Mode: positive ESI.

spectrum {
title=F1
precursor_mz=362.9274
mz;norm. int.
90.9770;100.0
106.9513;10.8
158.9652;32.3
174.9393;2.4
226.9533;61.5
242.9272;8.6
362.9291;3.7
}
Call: Reads as inorganic or metal-containing ion. Estimated probability 0.80.

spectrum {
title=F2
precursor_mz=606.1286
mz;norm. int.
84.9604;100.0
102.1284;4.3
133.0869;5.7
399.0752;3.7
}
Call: Reads as inorganic or metal-containing ion. Estimated probability 0.65.

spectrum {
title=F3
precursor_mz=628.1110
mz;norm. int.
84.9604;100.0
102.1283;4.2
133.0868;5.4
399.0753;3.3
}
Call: Reads as inorganic or metal-containing ion. Estimated probability 0.65.

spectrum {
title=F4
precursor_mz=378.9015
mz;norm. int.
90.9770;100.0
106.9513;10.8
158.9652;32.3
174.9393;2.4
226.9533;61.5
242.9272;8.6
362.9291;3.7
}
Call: Reads as inorganic or metal-containing ion. Estimated probability 0.65.

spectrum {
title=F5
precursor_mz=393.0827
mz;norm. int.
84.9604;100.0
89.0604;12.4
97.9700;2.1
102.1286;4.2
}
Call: Reads as inorganic or metal-containing ion. Estimated probability 0.65.

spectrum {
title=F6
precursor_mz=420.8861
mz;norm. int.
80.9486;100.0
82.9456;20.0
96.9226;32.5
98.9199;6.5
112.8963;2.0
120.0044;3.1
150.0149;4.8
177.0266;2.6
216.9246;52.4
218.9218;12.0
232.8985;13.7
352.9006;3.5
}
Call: Reads as inorganic or metal-containing ion. Estimated probability 0.65.

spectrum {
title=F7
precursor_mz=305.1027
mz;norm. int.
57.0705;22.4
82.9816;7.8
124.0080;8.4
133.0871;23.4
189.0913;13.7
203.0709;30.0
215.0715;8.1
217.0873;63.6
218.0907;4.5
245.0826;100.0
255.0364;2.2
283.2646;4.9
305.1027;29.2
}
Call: Likely formula C16H16O6 ([M+H]+, ion C16H17O6+).

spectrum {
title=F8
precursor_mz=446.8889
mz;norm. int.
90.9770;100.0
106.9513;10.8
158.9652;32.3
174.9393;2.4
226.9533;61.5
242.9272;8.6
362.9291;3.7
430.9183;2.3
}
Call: Reads as inorganic or metal-containing ion. Estimated probability 0.80.

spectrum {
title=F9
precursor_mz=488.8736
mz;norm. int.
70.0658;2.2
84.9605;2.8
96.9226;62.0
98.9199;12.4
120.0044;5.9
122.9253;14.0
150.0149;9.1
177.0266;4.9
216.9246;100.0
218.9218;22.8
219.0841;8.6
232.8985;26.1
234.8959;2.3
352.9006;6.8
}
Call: Reads as inorganic or metal-containing ion. Estimated probability 0.65.

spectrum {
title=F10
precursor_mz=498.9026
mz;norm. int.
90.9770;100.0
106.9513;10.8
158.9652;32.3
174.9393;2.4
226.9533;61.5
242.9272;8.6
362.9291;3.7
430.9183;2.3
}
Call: Reads as salt cluster ion (C7H3O10F6Na6+). Estimated probability 0.96.

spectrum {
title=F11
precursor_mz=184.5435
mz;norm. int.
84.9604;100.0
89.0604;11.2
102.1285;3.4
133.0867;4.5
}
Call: Reads as inorganic or metal-containing ion. Estimated probability 0.65.

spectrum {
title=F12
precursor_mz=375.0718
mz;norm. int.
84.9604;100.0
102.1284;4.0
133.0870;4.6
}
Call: Reads as inorganic or metal-containing ion. Estimated probability 0.65.

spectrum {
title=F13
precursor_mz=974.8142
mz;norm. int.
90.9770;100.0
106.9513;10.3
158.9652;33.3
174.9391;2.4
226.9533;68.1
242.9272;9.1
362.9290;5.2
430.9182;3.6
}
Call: Reads as salt cluster ion (C14H10O24F6Na13+). Estimated probability 0.88.

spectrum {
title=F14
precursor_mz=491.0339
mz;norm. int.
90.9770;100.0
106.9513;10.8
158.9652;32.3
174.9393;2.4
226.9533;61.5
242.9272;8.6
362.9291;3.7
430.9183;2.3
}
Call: Reads as inorganic or metal-containing ion. Estimated probability 0.65.

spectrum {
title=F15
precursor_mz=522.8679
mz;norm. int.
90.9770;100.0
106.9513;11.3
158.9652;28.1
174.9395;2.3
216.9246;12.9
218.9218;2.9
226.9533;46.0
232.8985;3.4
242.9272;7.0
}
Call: Reads as inorganic or metal-containing ion. Estimated probability 0.65.

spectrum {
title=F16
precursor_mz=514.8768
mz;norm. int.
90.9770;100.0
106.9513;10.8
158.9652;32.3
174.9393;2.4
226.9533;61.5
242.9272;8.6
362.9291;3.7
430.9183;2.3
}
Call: Reads as inorganic or metal-containing ion. Estimated probability 0.80.

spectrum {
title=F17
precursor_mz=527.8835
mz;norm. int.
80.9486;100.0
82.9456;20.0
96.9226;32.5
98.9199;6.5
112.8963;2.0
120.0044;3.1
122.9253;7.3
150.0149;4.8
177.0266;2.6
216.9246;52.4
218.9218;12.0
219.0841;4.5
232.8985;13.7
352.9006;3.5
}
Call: Reads as inorganic or metal-containing ion. Estimated probability 0.65.

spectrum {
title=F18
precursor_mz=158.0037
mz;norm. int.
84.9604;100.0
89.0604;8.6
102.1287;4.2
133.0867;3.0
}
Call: Reads as inorganic or metal-containing ion. Estimated probability 0.80.

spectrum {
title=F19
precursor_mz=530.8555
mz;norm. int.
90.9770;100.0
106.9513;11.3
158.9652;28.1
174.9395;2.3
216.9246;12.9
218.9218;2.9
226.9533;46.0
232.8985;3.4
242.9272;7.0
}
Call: Reads as inorganic or metal-containing ion. Estimated probability 0.65.

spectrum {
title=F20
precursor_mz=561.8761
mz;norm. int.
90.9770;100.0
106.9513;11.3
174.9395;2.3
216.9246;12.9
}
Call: Reads as inorganic or metal-containing ion. Estimated probability 0.65.

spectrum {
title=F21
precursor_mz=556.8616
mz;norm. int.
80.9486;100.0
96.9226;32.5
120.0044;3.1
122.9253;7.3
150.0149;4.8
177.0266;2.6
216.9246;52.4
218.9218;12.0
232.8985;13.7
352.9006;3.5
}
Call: Reads as inorganic or metal-containing ion. Estimated probability 0.65.

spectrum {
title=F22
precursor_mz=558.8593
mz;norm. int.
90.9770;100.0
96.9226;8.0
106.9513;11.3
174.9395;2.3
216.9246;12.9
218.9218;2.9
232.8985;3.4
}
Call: Reads as inorganic or metal-containing ion. Estimated probability 0.65.

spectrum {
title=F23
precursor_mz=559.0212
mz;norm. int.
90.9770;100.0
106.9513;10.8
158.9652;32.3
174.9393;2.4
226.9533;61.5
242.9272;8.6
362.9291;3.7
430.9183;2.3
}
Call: Reads as inorganic or metal-containing ion. Estimated probability 0.65.

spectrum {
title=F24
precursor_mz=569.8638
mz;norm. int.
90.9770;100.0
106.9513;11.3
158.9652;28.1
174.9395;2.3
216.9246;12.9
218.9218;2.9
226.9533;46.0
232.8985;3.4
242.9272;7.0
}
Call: Reads as inorganic or metal-containing ion. Estimated probability 0.80.

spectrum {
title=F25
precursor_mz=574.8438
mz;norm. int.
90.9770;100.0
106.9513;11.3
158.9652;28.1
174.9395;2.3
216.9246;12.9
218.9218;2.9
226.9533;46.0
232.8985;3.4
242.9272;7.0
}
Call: Reads as inorganic or metal-containing ion. Estimated probability 0.65.

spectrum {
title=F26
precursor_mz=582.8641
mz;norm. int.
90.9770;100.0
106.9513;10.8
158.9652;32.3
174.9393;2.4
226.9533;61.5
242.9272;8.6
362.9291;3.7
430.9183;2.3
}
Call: Reads as inorganic or metal-containing ion. Estimated probability 0.80.

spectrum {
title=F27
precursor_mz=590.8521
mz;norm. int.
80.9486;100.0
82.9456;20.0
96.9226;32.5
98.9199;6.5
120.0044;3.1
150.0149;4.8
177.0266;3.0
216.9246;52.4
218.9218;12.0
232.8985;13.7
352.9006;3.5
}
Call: Reads as inorganic or metal-containing ion. Estimated probability 0.65.

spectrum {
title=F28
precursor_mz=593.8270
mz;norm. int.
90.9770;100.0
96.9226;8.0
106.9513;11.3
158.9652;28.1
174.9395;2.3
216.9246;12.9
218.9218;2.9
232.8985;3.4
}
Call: Reads as inorganic or metal-containing ion. Estimated probability 0.65.

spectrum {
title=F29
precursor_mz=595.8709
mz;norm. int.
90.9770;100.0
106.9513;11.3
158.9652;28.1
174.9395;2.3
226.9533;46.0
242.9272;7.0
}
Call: Reads as inorganic or metal-containing ion. Estimated probability 0.80.
